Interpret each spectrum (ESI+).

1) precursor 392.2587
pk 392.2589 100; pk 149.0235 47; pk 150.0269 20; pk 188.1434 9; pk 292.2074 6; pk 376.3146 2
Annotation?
Best ion formula, uncertain: C26H34NO2+. Eluted at 8.0 min.

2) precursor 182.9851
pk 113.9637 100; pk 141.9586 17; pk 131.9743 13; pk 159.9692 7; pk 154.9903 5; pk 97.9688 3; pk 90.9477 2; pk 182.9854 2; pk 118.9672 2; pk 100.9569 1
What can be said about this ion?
Reads as inorganic or metal-containing ion. Estimated probability 0.80. Eluted at 13.3 min.

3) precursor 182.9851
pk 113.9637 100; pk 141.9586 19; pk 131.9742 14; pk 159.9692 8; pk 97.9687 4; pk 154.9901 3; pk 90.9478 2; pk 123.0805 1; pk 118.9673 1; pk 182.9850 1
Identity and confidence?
Reads as inorganic or metal-containing ion. Estimated probability 0.80. Eluted at 13.5 min.

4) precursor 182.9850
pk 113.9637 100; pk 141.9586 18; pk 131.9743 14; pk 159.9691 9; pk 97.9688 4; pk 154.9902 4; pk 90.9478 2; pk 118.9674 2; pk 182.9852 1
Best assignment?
Reads as inorganic or metal-containing ion. Estimated probability 0.80. Eluted at 13.4 min.

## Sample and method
Source given for the study: environmental samples
Acquired on: Q Exactive
Preparation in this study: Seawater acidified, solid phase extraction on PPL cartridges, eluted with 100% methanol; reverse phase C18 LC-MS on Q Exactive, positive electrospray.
Setting: oxycline
Extract: solid phase extraction (PPL), methanol
Material: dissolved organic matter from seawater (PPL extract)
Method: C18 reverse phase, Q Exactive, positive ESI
Dataset: Lab ETNP 2017 and 2018
Repository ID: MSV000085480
